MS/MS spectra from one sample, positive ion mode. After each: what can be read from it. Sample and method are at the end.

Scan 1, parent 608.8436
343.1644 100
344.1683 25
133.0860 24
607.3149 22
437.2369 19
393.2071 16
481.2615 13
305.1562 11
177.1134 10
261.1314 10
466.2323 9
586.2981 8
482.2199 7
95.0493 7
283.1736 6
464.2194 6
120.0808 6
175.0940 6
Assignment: Fragments with one fitting formula: 133.0860 C6H13O3+, 120.0808 C8H10N+, 95.0493 C6H7O+. Possible markers: 133.0860 (polyethylene glycol unit). Formula: undetermined. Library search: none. RT = 287 s

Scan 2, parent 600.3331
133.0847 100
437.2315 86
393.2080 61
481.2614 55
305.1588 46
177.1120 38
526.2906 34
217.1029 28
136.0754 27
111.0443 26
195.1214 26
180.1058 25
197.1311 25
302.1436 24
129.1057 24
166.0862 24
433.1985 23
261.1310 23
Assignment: Fragments with one fitting formula: 136.0754 C8H10NO+, 111.0443 C6H7O2+. Possible markers: 136.0754 (tyrosine immonium). Formula: undetermined. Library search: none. RT = 287 s

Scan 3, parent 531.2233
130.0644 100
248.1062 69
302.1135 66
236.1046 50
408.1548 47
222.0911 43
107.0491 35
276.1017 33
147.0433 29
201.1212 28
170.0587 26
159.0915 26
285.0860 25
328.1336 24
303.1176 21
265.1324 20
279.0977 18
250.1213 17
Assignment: Ion formula probably C29H31N4O6+. (p = 0.53). RT = 271 s.
Annotated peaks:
408.1548 C22H22N3O5+
328.1336 C22H18NO2+
302.1135 C15H16N3O4+
285.0860 C15H13N2O4+
279.0977 C13H15N2O5+
276.1017 C18H14NO2+
265.1324 C17H17N2O+
250.1213 C17H16NO+
248.1062 C17H14NO+
222.0911 C15H12NO+
170.0587 C11H8NO+
159.0915 C10H11N2+
147.0433 C9H7O2+
130.0644 C9H8N+
107.0491 C7H7O+

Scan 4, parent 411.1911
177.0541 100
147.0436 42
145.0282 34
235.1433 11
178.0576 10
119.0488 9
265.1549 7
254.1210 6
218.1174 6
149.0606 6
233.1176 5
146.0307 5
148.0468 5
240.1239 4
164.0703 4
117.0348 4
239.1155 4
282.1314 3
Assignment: [M+H]+ of C23H26N2O5, probably COc1cc(C=CC(=O)NCCCCNC(=O)C=Cc2ccc(O)cc2)ccc1O. Class: Cinnamic acids and derivatives. (p = 0.70). RT = 311 s.
Candidates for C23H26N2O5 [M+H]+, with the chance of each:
0.70 COc1cc(C=CC(=O)NCCCCNC(=O)C=Cc2ccc(O)cc2)ccc1O
0.04 Coumaroyl feruloylputrescine, COc1cc(C=CC(=O)N(CCCCN)C(=O)C=Cc2ccc(O)cc2)ccc1O
0.26 something else
Annotated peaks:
265.1549 C14H21N2O3+
235.1433 C13H19N2O2+
233.1176 C14H17O3+
218.1174 C13H16NO2+
177.0541 C10H9O3+ feruloyl acylium
147.0436 C9H7O2+ coumaroyl acylium
145.0282 C9H5O2+
119.0488 C8H7O+

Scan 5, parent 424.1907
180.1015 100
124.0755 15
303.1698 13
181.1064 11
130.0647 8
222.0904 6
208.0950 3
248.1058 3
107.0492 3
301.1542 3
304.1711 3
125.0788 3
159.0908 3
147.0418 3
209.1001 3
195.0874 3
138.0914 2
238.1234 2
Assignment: Fragments with one fitting formula: 130.0647 C9H8N+, 124.0755 C7H10NO+. Formula: undetermined. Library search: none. RT = 271 s

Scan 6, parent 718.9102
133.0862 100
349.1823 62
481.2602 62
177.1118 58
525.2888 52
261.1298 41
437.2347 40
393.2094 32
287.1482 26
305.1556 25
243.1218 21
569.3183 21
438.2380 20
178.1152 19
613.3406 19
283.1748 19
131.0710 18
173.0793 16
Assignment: Fragments with one fitting formula: 133.0862 C6H13O3+. Possible markers: 133.0862 (polyethylene glycol unit). Formula: undetermined. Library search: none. RT = 303 s

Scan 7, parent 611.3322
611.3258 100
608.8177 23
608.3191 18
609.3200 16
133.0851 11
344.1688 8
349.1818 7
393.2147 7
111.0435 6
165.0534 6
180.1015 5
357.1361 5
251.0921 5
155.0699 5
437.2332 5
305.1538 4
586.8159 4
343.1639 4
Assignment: Fragments with one fitting formula: 155.0699 C8H11O3+. Formula: undetermined. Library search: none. RT = 285 s

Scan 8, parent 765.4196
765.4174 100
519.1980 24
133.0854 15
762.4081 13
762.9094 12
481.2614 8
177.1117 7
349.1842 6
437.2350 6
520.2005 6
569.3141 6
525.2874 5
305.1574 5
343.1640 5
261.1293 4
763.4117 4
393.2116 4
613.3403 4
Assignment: Formula: undetermined. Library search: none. RT = 309 s

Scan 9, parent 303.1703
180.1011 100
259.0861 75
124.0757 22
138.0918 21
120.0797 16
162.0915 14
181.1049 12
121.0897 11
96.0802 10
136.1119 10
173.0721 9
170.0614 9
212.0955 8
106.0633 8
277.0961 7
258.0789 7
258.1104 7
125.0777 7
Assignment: Likely formula C17H22N2O3 ([M+H]+, ion C17H23N2O3+). (p = 0.78). RT = 264 s.
Annotated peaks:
258.1104 C15H16NO3+
180.1011 C10H14NO2+
162.0915 C10H12NO+
136.1119 C9H14N+
124.0757 C7H10NO+
120.0797 C8H10N+
96.0802 C6H10N+

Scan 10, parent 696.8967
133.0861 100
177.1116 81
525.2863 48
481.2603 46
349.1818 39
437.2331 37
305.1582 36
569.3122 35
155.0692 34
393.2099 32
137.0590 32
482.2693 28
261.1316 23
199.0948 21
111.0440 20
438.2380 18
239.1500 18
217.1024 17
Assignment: Fragments with one fitting formula: 133.0861 C6H13O3+, 111.0440 C6H7O2+. Possible markers: 133.0861 (polyethylene glycol unit). Formula: undetermined. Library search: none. RT = 301 s

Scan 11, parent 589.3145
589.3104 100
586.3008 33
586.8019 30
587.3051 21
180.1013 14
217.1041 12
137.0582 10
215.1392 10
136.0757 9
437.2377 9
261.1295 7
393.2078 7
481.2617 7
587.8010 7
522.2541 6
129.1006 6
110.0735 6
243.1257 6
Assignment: Fragments with one fitting formula: 136.0757 C8H10NO+. Possible markers: 136.0757 (tyrosine immonium). Formula: undetermined. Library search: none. RT = 282 s

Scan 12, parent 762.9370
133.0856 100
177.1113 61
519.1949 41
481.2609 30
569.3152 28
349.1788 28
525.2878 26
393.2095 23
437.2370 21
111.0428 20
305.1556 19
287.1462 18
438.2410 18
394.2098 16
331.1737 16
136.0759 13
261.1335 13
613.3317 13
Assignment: Fragments with one fitting formula: 136.0759 C8H10NO+, 133.0856 C6H13O3+. Possible markers: 133.0856 (polyethylene glycol unit). Formula: undetermined. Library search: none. RT = 308 s

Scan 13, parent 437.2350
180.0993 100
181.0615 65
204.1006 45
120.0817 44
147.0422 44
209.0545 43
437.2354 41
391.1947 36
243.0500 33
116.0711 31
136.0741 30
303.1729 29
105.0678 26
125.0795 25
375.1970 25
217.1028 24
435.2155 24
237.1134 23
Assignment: Fragments with one fitting formula: 116.0711 C5H10NO2+. Formula: undetermined. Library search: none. RT = 276 s

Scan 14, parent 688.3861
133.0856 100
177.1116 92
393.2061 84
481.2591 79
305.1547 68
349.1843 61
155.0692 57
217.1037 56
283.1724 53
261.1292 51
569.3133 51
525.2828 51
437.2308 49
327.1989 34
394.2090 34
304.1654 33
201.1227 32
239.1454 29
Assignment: Fragments with one fitting formula: 133.0856 C6H13O3+. Possible markers: 133.0856 (polyethylene glycol unit). Formula: undetermined. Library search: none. RT = 301 s

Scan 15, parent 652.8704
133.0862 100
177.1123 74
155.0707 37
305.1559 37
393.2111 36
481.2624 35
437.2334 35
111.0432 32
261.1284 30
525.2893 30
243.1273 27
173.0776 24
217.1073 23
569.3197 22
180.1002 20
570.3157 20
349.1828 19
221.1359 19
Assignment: Fragments with one fitting formula: 133.0862 C6H13O3+. Possible markers: 133.0862 (polyethylene glycol unit). Formula: undetermined. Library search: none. RT = 295 s

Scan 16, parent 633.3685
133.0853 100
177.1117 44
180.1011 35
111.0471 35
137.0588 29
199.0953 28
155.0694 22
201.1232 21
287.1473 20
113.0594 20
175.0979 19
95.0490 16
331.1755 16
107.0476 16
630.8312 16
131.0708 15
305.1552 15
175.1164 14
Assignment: Fragments with one fitting formula: 113.0594 C6H9O2+, 95.0490 C6H7O+. Formula: undetermined. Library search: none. RT = 294 s

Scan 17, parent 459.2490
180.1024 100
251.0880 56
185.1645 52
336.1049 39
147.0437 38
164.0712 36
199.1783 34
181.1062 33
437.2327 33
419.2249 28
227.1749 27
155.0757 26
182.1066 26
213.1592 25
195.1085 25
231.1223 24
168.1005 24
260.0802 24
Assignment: Formula: undetermined. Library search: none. RT = 281 s

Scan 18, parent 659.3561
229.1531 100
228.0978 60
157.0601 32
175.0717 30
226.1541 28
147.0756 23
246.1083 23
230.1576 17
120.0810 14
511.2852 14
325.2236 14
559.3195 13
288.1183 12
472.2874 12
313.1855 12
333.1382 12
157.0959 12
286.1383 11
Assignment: Fragments with one fitting formula: 157.0601 C6H9N2O3+, 147.0756 C5H11N2O3+, 120.0810 C8H10N+. Formula: undetermined. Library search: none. RT = 266 s

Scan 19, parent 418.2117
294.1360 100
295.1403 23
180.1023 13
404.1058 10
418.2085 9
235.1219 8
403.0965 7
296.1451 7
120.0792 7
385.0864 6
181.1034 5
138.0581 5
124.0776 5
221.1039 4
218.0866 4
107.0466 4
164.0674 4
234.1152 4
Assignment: Ion formula probably C25H28N3O3+. (p = 0.66). RT = 313 s.
Candidates, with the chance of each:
0.26 Milveterol, O=CNc1cc(C(O)CNCCc2ccc(NCC(O)c3ccccc3)cc2)ccc1O as [M+H-H2O]+
0.05 CCc1cc(C(=O)OOCc2ccccc2)c(C)nc1-c1ccc2c(ccn2C)c1 as [M+NH4]+
0.69 something else
Annotated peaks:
418.2085 C25H28N3O3+ precursor
294.1360 C18H18N2O2+•
235.1219 C16H15N2+
180.1023 C10H14NO2+

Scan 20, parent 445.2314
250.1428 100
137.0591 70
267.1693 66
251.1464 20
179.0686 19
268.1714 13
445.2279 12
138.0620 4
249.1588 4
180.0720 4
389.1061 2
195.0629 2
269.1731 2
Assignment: Tentatively JBIR-94, COc1cc(CCC(=O)NCCCCNC(=O)CCc2ccc(O)c(OC)c2)ccc1O (C24H32N2O6, [M+H]+). Class: Phenols. (p = 0.66). RT = 272 s.
Candidates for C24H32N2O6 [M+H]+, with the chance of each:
0.66 JBIR-94, COc1cc(CCC(=O)NCCCCNC(=O)CCc2ccc(O)c(OC)c2)ccc1O
0.34 something else
Annotated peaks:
445.2279 C24H33N2O6+ precursor
267.1693 C14H23N2O3+
250.1428 C14H20NO3+
179.0686 C10H11O3+
137.0591 C8H9O2+

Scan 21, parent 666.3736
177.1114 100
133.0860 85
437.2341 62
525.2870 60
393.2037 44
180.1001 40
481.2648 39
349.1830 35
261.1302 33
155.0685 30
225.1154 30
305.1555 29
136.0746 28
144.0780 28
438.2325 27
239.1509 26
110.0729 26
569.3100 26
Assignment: Fragments with one fitting formula: 133.0860 C6H13O3+. Possible markers: 133.0860 (polyethylene glycol unit). Formula: undetermined. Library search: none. RT = 298 s

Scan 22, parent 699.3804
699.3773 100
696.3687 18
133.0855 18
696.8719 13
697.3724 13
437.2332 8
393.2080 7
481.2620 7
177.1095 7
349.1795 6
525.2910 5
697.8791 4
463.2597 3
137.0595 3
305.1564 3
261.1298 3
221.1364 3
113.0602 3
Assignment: Fragments with one fitting formula: 113.0602 C6H9O2+. Formula: undetermined. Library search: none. RT = 300 s

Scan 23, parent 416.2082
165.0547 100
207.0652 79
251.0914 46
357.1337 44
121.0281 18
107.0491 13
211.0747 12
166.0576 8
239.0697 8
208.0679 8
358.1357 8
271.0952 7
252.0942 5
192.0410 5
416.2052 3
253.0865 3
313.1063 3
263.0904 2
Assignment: Ion formula probably C23H30NO6+. (p = 0.55). RT = 269 s.
Annotated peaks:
416.2052 C23H30NO6+ precursor
357.1337 C20H21O6+
271.0952 C16H15O4+
251.0914 C13H15O5+
239.0697 C15H11O3+
211.0747 C14H11O2+
207.0652 C11H11O4+
165.0547 C9H9O3+
121.0281 C7H5O2+
107.0491 C7H7O+

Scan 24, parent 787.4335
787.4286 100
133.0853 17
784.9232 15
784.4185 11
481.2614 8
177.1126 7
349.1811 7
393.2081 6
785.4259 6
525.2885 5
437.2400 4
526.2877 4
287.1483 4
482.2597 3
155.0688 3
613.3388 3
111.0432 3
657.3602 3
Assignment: Formula: undetermined. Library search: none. RT = 311 s

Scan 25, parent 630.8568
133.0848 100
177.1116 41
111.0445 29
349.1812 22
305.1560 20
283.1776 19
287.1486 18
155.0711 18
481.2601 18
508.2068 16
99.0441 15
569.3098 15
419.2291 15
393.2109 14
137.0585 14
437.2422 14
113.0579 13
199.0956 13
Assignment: Fragments with one fitting formula: 111.0445 C6H7O2+, 99.0441 C5H7O2+. Formula: undetermined. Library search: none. RT = 292 s

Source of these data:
Organisms in the study include: Homo sapiens, Rattus norvegicus
Acquired on: maXis
Preparation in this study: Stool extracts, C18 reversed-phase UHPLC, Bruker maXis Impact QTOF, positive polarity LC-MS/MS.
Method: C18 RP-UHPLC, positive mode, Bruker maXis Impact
Material: stool
Project: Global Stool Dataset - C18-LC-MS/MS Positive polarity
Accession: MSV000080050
